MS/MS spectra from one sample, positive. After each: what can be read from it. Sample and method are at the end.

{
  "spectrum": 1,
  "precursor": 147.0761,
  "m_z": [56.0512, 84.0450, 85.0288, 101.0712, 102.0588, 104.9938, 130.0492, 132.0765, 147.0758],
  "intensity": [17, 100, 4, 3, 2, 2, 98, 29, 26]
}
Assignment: [M+H]+ of C5H10N2O3, probably Glutamine, NC(=O)CCC(N)C(=O)O. Class: Carboxylic acids and derivatives. RT = 0.4 min.
Possible structures for C5H10N2O3 [M+H]+ (probability): Glutamine, NC(=O)CCC(N)C(=O)O (0.89); none of these (0.11)
Assigned peaks: 84.0450 C4H6NO+ (loss of CH5NO2); 85.0288 C4H5O2+ (loss of CH6N2O); 130.0492 C5H8NO3+ (loss of NH3); 147.0758 C5H11N2O3+ (precursor)

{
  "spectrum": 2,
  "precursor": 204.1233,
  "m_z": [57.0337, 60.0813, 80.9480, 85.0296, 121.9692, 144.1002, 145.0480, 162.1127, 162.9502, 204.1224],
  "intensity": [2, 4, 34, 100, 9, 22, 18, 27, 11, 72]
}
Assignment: Ion formula C9H18NO4+; adduct and structure open. RT = 0.4 min

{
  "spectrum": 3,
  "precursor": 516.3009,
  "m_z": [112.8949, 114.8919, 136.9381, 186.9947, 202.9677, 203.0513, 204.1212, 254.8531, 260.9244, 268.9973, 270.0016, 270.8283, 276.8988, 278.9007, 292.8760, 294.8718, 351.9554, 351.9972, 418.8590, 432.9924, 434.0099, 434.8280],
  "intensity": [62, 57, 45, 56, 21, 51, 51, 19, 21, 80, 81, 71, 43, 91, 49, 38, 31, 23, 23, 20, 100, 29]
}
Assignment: Ion formula C26H46NO7S+; adduct and structure open. Another ion of the same compound would help confirm this. Some main peaks are unassigned, so the spectrum may be mixed. RT = 0.4 min

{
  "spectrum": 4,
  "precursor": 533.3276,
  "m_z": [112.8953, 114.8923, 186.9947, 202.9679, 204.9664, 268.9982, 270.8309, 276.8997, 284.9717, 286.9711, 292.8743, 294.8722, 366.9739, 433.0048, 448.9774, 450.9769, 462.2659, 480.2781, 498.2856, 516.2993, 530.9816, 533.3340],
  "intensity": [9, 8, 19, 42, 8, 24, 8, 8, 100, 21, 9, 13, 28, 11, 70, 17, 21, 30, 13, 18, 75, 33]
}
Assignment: Ion formula C26H49N2O7S+; adduct and structure open. RT = 0.4 min

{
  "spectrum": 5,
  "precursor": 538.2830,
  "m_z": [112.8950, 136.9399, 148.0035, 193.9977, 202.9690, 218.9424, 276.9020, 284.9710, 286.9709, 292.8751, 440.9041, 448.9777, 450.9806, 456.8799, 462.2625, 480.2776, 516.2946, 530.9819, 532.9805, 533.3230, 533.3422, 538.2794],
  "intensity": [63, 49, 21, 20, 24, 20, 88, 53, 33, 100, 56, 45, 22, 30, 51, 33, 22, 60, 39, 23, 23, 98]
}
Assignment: Ion formula C26H45NNaO7S+; adduct and structure open. Another ion of the same compound would help confirm this. Some main peaks are unassigned, so the spectrum may be mixed. RT = 0.4 min

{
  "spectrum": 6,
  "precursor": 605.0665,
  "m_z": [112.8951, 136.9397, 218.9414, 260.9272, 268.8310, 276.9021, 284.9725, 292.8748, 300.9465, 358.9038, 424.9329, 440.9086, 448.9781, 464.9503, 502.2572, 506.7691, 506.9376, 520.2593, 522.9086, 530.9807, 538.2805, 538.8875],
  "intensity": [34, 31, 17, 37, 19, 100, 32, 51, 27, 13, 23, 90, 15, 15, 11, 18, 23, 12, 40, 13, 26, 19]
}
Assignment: Likely inorganic or metal-containing ion. RT = 0.4 min

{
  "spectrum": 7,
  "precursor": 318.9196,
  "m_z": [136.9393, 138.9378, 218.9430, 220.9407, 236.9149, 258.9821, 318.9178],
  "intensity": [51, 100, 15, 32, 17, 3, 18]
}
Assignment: Likely inorganic or metal-containing ion. RT = 0.4 min

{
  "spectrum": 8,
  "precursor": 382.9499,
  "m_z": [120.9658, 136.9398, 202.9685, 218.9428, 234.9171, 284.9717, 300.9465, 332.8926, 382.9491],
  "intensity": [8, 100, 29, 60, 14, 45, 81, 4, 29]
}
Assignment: Likely inorganic or metal-containing ion. RT = 0.4 min

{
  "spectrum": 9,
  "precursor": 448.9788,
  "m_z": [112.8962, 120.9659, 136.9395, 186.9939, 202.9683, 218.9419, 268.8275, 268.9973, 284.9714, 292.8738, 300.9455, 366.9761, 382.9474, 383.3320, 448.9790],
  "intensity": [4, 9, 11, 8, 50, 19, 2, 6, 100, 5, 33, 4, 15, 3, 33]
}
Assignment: Likely inorganic or metal-containing ion. RT = 0.4 min

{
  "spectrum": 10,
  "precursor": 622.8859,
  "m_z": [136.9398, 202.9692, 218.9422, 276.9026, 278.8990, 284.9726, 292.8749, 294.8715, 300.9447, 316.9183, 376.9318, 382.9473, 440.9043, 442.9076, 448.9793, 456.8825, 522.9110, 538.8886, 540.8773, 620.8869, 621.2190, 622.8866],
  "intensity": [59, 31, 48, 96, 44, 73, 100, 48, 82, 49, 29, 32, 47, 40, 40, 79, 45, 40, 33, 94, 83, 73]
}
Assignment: Likely inorganic or metal-containing ion. RT = 0.4 min

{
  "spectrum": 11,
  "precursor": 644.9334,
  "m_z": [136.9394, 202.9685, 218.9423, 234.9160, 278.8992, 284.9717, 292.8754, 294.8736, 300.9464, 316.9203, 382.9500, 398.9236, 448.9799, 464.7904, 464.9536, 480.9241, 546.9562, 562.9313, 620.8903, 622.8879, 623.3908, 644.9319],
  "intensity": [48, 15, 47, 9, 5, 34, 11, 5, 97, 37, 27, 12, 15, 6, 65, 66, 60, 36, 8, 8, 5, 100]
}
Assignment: Likely inorganic or metal-containing ion. RT = 0.4 min

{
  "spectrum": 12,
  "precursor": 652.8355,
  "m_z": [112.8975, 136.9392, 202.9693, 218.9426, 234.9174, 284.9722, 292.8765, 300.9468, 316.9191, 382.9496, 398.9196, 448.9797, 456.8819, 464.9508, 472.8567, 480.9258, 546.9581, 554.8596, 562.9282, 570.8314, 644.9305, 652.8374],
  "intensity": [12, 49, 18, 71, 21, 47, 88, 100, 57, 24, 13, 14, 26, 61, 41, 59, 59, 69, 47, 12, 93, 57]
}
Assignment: Likely inorganic or metal-containing ion. RT = 0.4 min

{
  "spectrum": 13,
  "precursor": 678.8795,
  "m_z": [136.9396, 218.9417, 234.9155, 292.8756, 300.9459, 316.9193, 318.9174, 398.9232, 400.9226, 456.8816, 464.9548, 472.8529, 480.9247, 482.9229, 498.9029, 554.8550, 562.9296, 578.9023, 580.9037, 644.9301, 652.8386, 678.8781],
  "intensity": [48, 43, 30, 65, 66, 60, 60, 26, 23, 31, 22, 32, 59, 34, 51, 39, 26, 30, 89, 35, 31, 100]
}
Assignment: Likely inorganic or metal-containing ion. RT = 0.4 min

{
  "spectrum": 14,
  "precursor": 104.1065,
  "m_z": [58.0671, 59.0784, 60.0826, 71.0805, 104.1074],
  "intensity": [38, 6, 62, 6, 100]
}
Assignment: Ion formula C5H14NO+; adduct and structure open. A better scan would help confirm this. RT = 0.4 min

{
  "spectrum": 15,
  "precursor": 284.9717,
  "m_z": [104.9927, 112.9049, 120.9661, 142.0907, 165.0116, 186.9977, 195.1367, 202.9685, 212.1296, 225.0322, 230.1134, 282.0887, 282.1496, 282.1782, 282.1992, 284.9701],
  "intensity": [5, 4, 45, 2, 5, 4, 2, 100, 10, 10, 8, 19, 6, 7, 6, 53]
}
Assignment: Probably not a sample metabolite as such: salt cluster ion, C6H9O6Na3K+. RT = 0.4 min

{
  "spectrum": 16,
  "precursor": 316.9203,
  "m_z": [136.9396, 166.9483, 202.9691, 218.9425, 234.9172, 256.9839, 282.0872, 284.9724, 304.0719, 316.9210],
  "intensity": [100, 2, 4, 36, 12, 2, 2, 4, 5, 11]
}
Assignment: Probably not a sample metabolite as such: salt cluster ion, C4H9O8PNaK2+. RT = 0.4 min

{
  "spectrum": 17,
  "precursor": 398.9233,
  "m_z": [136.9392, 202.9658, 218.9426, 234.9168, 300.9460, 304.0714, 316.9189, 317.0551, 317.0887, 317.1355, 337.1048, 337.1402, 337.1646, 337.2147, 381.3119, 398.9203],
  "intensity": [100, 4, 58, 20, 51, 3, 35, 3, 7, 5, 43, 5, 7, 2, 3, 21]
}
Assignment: Likely inorganic or metal-containing ion. RT = 0.5 min

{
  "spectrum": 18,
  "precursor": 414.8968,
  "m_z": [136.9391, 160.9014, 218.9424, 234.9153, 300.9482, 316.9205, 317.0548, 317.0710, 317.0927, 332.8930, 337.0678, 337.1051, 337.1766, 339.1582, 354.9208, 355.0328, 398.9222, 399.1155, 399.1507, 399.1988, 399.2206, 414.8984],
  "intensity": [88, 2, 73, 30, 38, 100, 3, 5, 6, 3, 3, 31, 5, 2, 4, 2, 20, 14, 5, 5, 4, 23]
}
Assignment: Likely inorganic or metal-containing ion. RT = 0.5 min

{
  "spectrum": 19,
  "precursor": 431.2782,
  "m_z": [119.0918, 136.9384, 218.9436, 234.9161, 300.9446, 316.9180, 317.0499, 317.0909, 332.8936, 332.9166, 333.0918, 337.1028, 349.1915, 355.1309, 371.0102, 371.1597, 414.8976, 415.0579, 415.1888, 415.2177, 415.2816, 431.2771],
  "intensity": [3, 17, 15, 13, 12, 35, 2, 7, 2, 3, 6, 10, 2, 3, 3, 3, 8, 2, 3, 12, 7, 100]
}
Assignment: Ion formula probably C24H40NaO5+. A better scan would help confirm this. Some main peaks are unassigned, so the spectrum may be mixed. RT = 0.5 min

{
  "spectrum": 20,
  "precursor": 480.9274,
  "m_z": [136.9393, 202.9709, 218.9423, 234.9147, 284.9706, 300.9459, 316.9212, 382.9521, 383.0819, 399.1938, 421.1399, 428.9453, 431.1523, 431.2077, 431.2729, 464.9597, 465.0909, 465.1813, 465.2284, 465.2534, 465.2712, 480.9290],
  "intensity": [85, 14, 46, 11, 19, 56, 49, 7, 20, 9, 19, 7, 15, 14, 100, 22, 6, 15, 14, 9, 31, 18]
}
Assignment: Likely inorganic or metal-containing ion. A better scan would help confirm this. RT = 0.5 min

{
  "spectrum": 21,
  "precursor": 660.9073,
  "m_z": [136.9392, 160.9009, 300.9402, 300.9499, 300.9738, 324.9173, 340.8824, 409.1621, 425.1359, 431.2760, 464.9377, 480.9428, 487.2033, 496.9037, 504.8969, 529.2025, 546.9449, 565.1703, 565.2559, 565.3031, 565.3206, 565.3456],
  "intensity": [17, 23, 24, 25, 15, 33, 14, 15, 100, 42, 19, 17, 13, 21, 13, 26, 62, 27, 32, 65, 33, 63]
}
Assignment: Likely inorganic or metal-containing ion. A better scan would help confirm this. RT = 0.5 min

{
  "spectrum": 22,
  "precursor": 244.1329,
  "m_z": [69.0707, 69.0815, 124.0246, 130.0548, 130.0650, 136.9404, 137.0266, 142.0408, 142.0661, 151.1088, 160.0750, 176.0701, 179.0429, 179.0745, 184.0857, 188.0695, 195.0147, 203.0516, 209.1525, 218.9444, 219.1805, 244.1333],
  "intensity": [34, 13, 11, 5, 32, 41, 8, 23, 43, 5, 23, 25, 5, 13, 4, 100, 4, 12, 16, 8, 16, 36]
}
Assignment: Ion C15H18NO2+, likely [M+H]+ of C15H17NO2; structure open. RT = 0.5 min.
Assigned peaks: 69.0707 C5H9+ (loss of C10H9NO2); 130.0650 C9H8N+ (loss of C6H10O2); 142.0408 C10H6O+•; 142.0661 C10H8N+ (loss of C5H10O2); 160.0750 C10H10NO+ (loss of C5H8O); 176.0701 C10H10NO2+ (loss of C5H8); 188.0695 C11H10NO2+ (loss of C4H8); 244.1333 C15H18NO2+ (precursor)

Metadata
Organism: Mus musculus
This injection: material: plasma; treatment: maternal Mediterranean diet plus BPA; time: 10 months
Study: Metabolomics Workbench ST000670 - GNPS - Exposure to high fat diets and bisphenol
Tags: Metabolomics Workbench, ST000670, MS analysis
MassIVE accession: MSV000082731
